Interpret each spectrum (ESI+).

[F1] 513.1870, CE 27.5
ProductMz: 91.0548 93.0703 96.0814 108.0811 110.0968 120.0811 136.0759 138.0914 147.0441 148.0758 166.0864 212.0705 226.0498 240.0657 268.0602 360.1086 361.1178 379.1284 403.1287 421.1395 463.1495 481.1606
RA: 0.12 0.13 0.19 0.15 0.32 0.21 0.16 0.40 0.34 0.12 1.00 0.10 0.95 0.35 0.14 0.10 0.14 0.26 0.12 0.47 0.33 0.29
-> Losses from the precursor: CH4O to 481.1606. Candidate ion formulas, none certain: C26H29N2O9+, score 0.77. If right, neutral C26H28N2O9, [M+H]+. If C26H29N2O9+: fragments: 481.1606 C25H25N2O8+, 463.1495 C25H23N2O7+, 421.1395 C23H21N2O6+, 403.1287 C23H19N2O5+, 379.1284 C21H19N2O5+, 360.1086 C18H18NO7+, 268.0602 C15H10NO4+, 240.0657 C14H10NO3+, 226.0498 C13H8NO3+, 212.0705 C13H10NO2+, 166.0864 C9H12NO2+, 148.0758 C9H10NO+, 147.0441 C9H7O2+, 138.0914 C8H12NO+, 136.0759 C8H10NO+, 120.0811 C8H10N+, 110.0968 C7H12N+, 108.0811 C7H10N+, 96.0814 C6H10N+, 93.0703 C7H9+, 91.0548 C7H7+. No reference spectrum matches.

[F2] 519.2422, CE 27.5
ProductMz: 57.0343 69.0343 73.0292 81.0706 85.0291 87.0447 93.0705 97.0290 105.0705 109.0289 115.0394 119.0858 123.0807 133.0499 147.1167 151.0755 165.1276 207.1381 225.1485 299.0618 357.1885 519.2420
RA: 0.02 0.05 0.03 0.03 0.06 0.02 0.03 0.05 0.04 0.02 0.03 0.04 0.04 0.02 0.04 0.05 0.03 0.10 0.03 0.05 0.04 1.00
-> Small ions: 165.1276 C11H17O+, 147.1167 C11H15+, 133.0499 C5H9O4+, 123.0807 C8H11O+, 119.0858 C9H11+, 115.0394 C5H7O3+, 109.0289 C6H5O2+, 105.0705 C8H9+, 97.0290 C5H5O2+, 93.0705 C7H9+, 87.0447 C4H7O2+, 85.0291 C4H5O2+, 81.0706 C6H9+, 73.0292 C3H5O2+. No formula scored well. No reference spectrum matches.

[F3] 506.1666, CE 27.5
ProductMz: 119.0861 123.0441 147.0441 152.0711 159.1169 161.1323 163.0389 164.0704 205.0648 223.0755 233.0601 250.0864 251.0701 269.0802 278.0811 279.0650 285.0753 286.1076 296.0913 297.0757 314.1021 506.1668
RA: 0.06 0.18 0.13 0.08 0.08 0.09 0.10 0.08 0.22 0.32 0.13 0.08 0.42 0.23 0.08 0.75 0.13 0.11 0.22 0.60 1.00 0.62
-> Ion C24H28NO11+, likely [M+H]+ of C24H27NO11; structure open.
Peak formulas, by exact mass: m/z 506.1668 C24H28NO11+ (precursor); m/z 314.1021 C17H16NO5+; m/z 297.0757 C17H13O5+; m/z 286.1076 C16H16NO4+; m/z 279.0650 C17H11O4+; m/z 278.0811 C17H12NO3+; m/z 251.0701 C16H11O3+; m/z 250.0864 C16H12NO2+; m/z 233.0601 C16H9O2+; m/z 223.0755 C15H11O2+; m/z 205.0648 C15H9O+; m/z 164.0704 C9H10NO2+; m/z 163.0389 C9H7O3+; m/z 161.1323 C12H17+; m/z 159.1169 C12H15+; m/z 152.0711 C8H10NO2+; m/z 147.0441 C9H7O2+; m/z 123.0441 C7H7O2+; m/z 119.0861 C9H11+

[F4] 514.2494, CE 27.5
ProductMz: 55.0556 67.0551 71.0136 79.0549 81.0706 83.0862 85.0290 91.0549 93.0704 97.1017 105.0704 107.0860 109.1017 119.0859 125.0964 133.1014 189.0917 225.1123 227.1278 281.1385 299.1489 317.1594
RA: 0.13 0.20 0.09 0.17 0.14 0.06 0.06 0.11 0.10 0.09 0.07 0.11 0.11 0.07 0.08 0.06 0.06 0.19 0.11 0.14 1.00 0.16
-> Small ions: 133.1014 C10H13+, 125.0964 C8H13O+, 119.0859 C9H11+, 109.1017 C8H13+, 107.0860 C8H11+, 105.0704 C8H9+, 97.1017 C7H13+, 93.0704 C7H9+, 91.0549 C7H7+, 85.0290 C4H5O2+, 83.0862 C6H11+, 81.0706 C6H9+, 79.0549 C6H7+. No formula scored well. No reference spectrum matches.

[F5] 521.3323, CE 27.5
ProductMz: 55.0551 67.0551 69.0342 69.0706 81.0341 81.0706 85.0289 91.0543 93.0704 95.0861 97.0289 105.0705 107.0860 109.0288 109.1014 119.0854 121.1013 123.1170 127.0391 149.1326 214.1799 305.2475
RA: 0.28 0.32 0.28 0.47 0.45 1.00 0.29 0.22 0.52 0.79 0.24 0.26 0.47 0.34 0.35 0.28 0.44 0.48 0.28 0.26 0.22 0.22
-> Small ions: 149.1326 C11H17+, 127.0391 C6H7O3+, 123.1170 C9H15+, 121.1013 C9H13+, 119.0854 C9H11+, 109.1014 C8H13+, 109.0288 C6H5O2+, 107.0860 C8H11+, 105.0705 C8H9+, 97.0289 C5H5O2+, 95.0861 C7H11+, 93.0704 C7H9+, 91.0543 C7H7+, 85.0289 C4H5O2+, 81.0706 C6H9+, 81.0341 C5H5O+, 69.0706 C5H9+, 69.0342 C4H5O+. No formula scored well. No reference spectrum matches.

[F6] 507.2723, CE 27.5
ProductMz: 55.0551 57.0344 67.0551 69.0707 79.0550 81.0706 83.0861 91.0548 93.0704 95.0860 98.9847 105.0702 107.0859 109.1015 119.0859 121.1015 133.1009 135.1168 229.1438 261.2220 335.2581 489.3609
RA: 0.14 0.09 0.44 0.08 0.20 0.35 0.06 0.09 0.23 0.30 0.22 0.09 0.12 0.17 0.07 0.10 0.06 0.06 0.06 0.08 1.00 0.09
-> Likely the lipid LPG 18:3 (C24H43O9P, [M+H]+).
Peak formulas, by exact mass: m/z 335.2581 C21H35O3+; m/z 261.2220 C18H29O+; m/z 229.1438 C12H21O4+; m/z 135.1168 C10H15+; m/z 133.1009 C10H13+; m/z 121.1015 C9H13+; m/z 119.0859 C9H11+; m/z 109.1015 C8H13+; m/z 107.0859 C8H11+; m/z 105.0702 C8H9+; m/z 98.9847 H4O4P+; m/z 95.0860 C7H11+; m/z 93.0704 C7H9+; m/z 91.0548 C7H7+; m/z 83.0861 C6H11+; m/z 81.0706 C6H9+; m/z 79.0550 C6H7+; m/z 69.0707 C5H9+; m/z 67.0551 C5H7+; m/z 57.0344 C3H5O+; m/z 55.0551 C4H7+

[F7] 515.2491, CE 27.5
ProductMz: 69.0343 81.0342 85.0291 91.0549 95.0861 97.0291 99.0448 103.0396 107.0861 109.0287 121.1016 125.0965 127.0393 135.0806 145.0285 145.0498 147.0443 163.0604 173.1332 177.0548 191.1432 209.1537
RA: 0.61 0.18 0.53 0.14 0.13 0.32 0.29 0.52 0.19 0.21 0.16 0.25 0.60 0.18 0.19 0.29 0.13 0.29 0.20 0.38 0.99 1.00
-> Ion C25H39O11+, likely [M+H]+ of C25H38O11; structure open.
Structure candidates for C25H38O11 [M+H]+, most likely first: CC1=CC(=O)CC(C)(C)C1C=CC(C)OC1OC(CO)C(O)C(OC(=O)CC(C)(O)CC(=O)O)C1O (in silico) 0.11; CC1=CC(=O)CC(C)(C)C1C=CC(C)OC1OC(COC(=O)CC(C)(O)CC(=O)O)C(O)C(O)C1O (in silico) 0.04; not listed 0.85
Peak formulas, by exact mass: m/z 209.1537 C13H21O2+; m/z 191.1432 C13H19O+; m/z 177.0548 C10H9O3+; m/z 173.1332 C13H17+; m/z 163.0604 C6H11O5+; m/z 147.0443 C9H7O2+; m/z 145.0498 C6H9O4+; m/z 145.0285 C9H5O2+; m/z 135.0806 C9H11O+; m/z 127.0393 C6H7O3+; m/z 125.0965 C8H13O+; m/z 121.1016 C9H13+; m/z 109.0287 C6H5O2+; m/z 107.0861 C8H11+; m/z 103.0396 C4H7O3+; m/z 99.0448 C5H7O2+; m/z 97.0291 C5H5O2+; m/z 95.0861 C7H11+; m/z 91.0549 C7H7+; m/z 85.0291 C4H5O2+; m/z 81.0342 C5H5O+; m/z 69.0343 C4H5O+

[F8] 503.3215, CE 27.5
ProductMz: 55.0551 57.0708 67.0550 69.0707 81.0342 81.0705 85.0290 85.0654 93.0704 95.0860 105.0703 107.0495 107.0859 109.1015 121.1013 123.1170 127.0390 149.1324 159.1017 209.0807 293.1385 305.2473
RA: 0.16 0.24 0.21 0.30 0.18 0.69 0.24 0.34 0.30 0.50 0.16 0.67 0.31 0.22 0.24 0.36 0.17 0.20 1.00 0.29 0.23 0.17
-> Candidate ion formulas, none certain: C26H47O9+, score 0.81. If right, neutral C26H46O9, [M+H]+. If C26H47O9+: fragment formulas: 305.2473 C20H33O2+, 209.0807 C11H13O4+, 159.1017 C8H15O3+, 149.1324 C11H17+, 127.0390 C6H7O3+, 123.1170 C9H15+, 121.1013 C9H13+, 109.1015 C8H13+, 107.0859 C8H11+, 107.0495 C7H7O+, 105.0703 C8H9+, 95.0860 C7H11+, 93.0704 C7H9+, 85.0654 C5H9O+, 85.0290 C4H5O2+, 81.0705 C6H9+, 81.0342 C5H5O+, 69.0707 C5H9+, 67.0550 C5H7+, 57.0708 C4H9+, 55.0551 C4H7+. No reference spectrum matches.

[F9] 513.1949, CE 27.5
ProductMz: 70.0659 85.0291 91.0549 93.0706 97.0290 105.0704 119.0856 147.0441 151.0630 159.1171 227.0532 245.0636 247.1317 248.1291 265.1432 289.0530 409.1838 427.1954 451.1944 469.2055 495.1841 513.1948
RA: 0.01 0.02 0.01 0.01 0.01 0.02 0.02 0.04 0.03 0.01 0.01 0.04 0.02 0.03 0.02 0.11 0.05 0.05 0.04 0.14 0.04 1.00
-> Losses from the precursor: H2O to 495.1841, CO2 to 469.2055, C3H2O3 to 427.1954. Small ions: 159.1171 C12H15+, 119.0856 C9H11+, 105.0704 C8H9+, 97.0290 C5H5O2+, 93.0706 C7H9+, 91.0549 C7H7+, 85.0291 C4H5O2+, 70.0659 C4H8N+. No formula scored well. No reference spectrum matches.

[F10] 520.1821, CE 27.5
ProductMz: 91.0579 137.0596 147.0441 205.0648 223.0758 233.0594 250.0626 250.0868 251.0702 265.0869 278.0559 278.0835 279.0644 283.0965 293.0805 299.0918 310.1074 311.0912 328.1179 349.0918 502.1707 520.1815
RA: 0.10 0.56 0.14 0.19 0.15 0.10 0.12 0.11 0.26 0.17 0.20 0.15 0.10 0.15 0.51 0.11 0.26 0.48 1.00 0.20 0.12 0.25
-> Ion C25H30NO11+, likely [M+H]+ of C25H29NO11; structure open.
Peak formulas, by exact mass: m/z 520.1815 C25H30NO11+ (precursor); m/z 502.1707 C25H28NO10+; m/z 349.0918 C17H17O8+; m/z 328.1179 C18H18NO5+; m/z 311.0912 C18H15O5+; m/z 310.1074 C18H16NO4+; m/z 299.0918 C17H15O5+; m/z 293.0805 C18H13O4+; m/z 283.0965 C17H15O4+; m/z 265.0869 C17H13O3+; m/z 251.0702 C16H11O3+; m/z 250.0868 C16H12NO2+; m/z 250.0626 C16H10O3+•; m/z 233.0594 C16H9O2+; m/z 223.0758 C15H11O2+; m/z 205.0648 C15H9O+; m/z 147.0441 C9H7O2+; m/z 137.0596 C8H9O2+

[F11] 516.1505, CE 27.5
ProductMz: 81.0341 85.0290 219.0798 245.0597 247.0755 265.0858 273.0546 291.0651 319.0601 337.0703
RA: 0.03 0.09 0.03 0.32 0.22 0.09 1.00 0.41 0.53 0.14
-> Ion formula probably C25H26NO11+.
Structure candidates for C25H22O11 [M+NH4]+, most likely first: O=C1OC(C(=O)O)c2cc(O)c(OC3OC(CO)C(O)C(O)C3O)c3c(-c4ccccc4)ccc1c23 0.27; Elenoside, O=C1OCc2c1cc1ccc(O)c(OC3OC(CO)C(O)C(O)C3O)c1c2-c1ccc2c(c1)OCO2 0.24; not listed 0.49
Peak formulas, by exact mass: m/z 337.0703 C19H13O6+; m/z 319.0601 C19H11O5+; m/z 291.0651 C18H11O4+; m/z 265.0858 C17H13O3+; m/z 247.0755 C17H11O2+; m/z 245.0597 C17H9O2+; m/z 85.0290 C4H5O2+

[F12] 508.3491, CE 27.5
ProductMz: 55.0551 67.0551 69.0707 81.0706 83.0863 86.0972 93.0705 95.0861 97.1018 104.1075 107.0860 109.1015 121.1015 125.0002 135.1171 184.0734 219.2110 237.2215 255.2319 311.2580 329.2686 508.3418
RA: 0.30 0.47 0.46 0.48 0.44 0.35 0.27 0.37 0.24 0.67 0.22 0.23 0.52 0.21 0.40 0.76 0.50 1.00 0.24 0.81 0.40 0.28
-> Small ions: 135.1171 C10H15+, 121.1015 C9H13+, 109.1015 C8H13+, 107.0860 C8H11+, 104.1075 C5H14NO+, 97.1018 C7H13+, 95.0861 C7H11+, 93.0705 C7H9+, 86.0972 C5H12N+, 83.0863 C6H11+, 81.0706 C6H9+. No formula scored well. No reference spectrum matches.

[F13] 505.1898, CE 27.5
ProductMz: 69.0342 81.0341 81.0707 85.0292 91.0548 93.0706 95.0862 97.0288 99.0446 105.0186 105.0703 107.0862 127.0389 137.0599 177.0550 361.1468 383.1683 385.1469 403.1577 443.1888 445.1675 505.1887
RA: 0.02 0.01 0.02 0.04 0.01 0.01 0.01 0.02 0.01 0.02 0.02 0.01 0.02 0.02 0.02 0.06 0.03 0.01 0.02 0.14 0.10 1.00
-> Candidate ion formulas, none certain: C20H34NaO13+, score 0.56. If right, neutral C20H34O13, [M+Na]+. If C20H34NaO13+: main product ions: 445.1675 C18H30NaO11+, 443.1888 C19H32NaO10+, 403.1577 C16H28NaO10+, 385.1469 C16H26NaO9+, 383.1683 C17H28NaO8+, 361.1468 C14H26NaO9+, 177.0550 C10H9O3+, 137.0599 C8H9O2+, 127.0389 C6H7O3+, 107.0862 C8H11+, 105.0703 C8H9+, 105.0186 C3H5O4+, 99.0446 C5H7O2+, 97.0288 C5H5O2+, 95.0862 C7H11+, 93.0706 C7H9+, 91.0548 C7H7+, 85.0292 C4H5O2+, 81.0707 C6H9+, 81.0341 C5H5O+, 69.0342 C4H5O+. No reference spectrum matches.

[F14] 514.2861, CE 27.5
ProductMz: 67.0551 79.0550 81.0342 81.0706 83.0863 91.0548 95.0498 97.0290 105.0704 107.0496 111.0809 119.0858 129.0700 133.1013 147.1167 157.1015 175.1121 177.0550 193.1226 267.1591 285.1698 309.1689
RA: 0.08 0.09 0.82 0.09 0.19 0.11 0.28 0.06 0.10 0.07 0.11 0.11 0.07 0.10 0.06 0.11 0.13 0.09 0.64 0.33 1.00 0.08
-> Ion C22H44NO12+, likely [M+NH4]+ of C22H40O12; structure open.
Peak formulas, by exact mass: m/z 267.1591 C15H23O4+; m/z 193.1226 C12H17O2+; m/z 177.0550 C10H9O3+; m/z 175.1121 C12H15O+; m/z 157.1015 C12H13+; m/z 147.1167 C11H15+; m/z 133.1013 C10H13+; m/z 129.0700 C10H9+; m/z 119.0858 C9H11+; m/z 111.0809 C7H11O+; m/z 107.0496 C7H7O+; m/z 105.0704 C8H9+; m/z 97.0290 C5H5O2+; m/z 95.0498 C6H7O+; m/z 91.0548 C7H7+; m/z 83.0863 C6H11+; m/z 81.0706 C6H9+; m/z 81.0342 C5H5O+; m/z 79.0550 C6H7+; m/z 67.0551 C5H7+

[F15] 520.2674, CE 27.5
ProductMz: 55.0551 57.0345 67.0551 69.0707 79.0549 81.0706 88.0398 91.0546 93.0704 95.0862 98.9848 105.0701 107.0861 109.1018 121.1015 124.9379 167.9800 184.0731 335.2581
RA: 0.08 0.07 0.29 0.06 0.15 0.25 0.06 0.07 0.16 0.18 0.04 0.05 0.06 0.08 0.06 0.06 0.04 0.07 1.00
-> Ion formula probably C24H43NO9P+.
Peak formulas, by exact mass: m/z 335.2581 C21H35O3+; m/z 184.0731 C5H15NO4P+; m/z 121.1015 C9H13+; m/z 109.1018 C8H13+; m/z 107.0861 C8H11+; m/z 105.0701 C8H9+; m/z 98.9848 H4O4P+; m/z 95.0862 C7H11+; m/z 93.0704 C7H9+; m/z 91.0546 C7H7+; m/z 88.0398 C3H6NO2+; m/z 81.0706 C6H9+; m/z 79.0549 C6H7+; m/z 69.0707 C5H9+; m/z 67.0551 C5H7+; m/z 57.0345 C3H5O+; m/z 55.0551 C4H7+

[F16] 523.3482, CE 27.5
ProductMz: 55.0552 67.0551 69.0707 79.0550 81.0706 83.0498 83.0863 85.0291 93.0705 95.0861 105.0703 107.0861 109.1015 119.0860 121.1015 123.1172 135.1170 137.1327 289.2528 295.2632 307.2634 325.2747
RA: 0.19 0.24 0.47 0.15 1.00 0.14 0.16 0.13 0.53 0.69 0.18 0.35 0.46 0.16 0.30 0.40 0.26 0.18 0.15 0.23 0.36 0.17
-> Candidate ion formulas, none certain: C26H51O10+, score 0.56. If right, neutral C26H50O10, [M+H]+. If C26H51O10+: peaks explained: 325.2747 C20H37O3+, 295.2632 C19H35O2+, 137.1327 C10H17+, 135.1170 C10H15+, 123.1172 C9H15+, 121.1015 C9H13+, 119.0860 C9H11+, 109.1015 C8H13+, 107.0861 C8H11+, 105.0703 C8H9+, 95.0861 C7H11+, 93.0705 C7H9+, 85.0291 C4H5O2+, 83.0863 C6H11+, 83.0498 C5H7O+, 81.0706 C6H9+, 79.0550 C6H7+, 69.0707 C5H9+, 67.0551 C5H7+, 55.0552 C4H7+. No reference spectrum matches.

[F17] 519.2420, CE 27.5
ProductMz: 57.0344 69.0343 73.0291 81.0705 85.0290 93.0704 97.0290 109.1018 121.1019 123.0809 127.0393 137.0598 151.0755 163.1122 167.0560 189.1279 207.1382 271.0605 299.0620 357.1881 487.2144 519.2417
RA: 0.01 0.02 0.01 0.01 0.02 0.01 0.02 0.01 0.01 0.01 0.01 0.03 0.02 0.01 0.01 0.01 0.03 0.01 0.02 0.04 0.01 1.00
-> Small ions: 163.1122 C11H15O+, 127.0393 C6H7O3+, 123.0809 C8H11O+, 121.1019 C9H13+, 109.1018 C8H13+, 97.0290 C5H5O2+, 93.0704 C7H9+, 85.0290 C4H5O2+, 81.0705 C6H9+, 73.0291 C3H5O2+. No formula scored well. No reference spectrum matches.

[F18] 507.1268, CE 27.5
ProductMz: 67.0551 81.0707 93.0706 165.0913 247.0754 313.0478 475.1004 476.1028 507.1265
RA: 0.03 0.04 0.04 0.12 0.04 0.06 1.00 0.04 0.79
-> Ion formula probably C25H24NaO10+.
Peak formulas, by exact mass: m/z 507.1265 C25H24NaO10+ (precursor); m/z 475.1004 C24H20NaO9+; m/z 313.0478 C18H10NaO4+; m/z 165.0913 C10H13O2+

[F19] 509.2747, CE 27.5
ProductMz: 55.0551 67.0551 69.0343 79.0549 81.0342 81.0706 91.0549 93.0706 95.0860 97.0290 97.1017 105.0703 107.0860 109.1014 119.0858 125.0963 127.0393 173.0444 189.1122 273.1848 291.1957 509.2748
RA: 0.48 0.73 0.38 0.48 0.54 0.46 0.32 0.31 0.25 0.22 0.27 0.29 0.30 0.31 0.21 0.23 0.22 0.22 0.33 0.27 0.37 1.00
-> Ion formula probably C27H41O9+.
Peak formulas, by exact mass: m/z 509.2748 C27H41O9+ (precursor); m/z 291.1957 C18H27O3+; m/z 273.1848 C18H25O2+; m/z 189.1122 C9H17O4+; m/z 173.0444 C7H9O5+; m/z 127.0393 C6H7O3+; m/z 125.0963 C8H13O+; m/z 119.0858 C9H11+; m/z 109.1014 C8H13+; m/z 107.0860 C8H11+; m/z 105.0703 C8H9+; m/z 97.1017 C7H13+; m/z 97.0290 C5H5O2+; m/z 95.0860 C7H11+; m/z 93.0706 C7H9+; m/z 91.0549 C7H7+; m/z 81.0706 C6H9+; m/z 81.0342 C5H5O+; m/z 79.0549 C6H7+; m/z 69.0343 C4H5O+; m/z 67.0551 C5H7+; m/z 55.0551 C4H7+

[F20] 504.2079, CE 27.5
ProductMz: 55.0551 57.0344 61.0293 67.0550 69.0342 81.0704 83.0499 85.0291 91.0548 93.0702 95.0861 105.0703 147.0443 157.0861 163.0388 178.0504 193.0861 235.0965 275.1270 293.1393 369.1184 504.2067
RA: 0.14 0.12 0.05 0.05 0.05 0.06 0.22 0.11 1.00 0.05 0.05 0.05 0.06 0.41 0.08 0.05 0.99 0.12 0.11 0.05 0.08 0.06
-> Ion formula probably C22H34NO12+.
Peak formulas, by exact mass: m/z 504.2067 C22H34NO12+ (precursor); m/z 369.1184 C17H21O9+; m/z 293.1393 C16H21O5+; m/z 235.0965 C13H15O4+; m/z 193.0861 C11H13O3+; m/z 178.0504 C9H8NO3+; m/z 163.0388 C9H7O3+; m/z 157.0861 C8H13O3+; m/z 147.0443 C9H7O2+; m/z 105.0703 C8H9+; m/z 95.0861 C7H11+; m/z 93.0702 C7H9+; m/z 91.0548 C7H7+; m/z 85.0291 C4H5O2+; m/z 83.0499 C5H7O+; m/z 81.0704 C6H9+; m/z 69.0342 C4H5O+; m/z 67.0550 C5H7+; m/z 61.0293 C2H5O2+; m/z 57.0344 C3H5O+; m/z 55.0551 C4H7+

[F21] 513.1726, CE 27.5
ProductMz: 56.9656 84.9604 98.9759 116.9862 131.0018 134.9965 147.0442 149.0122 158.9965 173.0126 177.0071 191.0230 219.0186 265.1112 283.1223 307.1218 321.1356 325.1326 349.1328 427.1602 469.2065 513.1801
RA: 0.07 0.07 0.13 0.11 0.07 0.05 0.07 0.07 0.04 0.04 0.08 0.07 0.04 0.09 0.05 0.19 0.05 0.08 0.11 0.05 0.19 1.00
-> No formula scored well. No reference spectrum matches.

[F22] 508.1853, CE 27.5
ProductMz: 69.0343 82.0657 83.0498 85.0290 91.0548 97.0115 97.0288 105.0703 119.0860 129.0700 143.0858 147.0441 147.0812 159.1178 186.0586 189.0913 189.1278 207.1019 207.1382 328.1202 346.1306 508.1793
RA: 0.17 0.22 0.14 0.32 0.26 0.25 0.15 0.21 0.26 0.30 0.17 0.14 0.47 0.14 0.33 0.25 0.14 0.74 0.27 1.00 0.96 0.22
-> Small ions: 143.0858 C11H11+, 129.0700 C10H9+, 119.0860 C9H11+, 105.0703 C8H9+, 97.0288 C5H5O2+, 91.0548 C7H7+, 85.0290 C4H5O2+, 83.0498 C5H7O+, 82.0657 C5H8N+, 69.0343 C4H5O+. No formula scored well. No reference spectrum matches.

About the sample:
Species named by the depositors: Musa balbisiana
Acquired on: Q Exactive
Project: Reference metabolome of Musa balbisiana, several tissues, redundant spectra removed
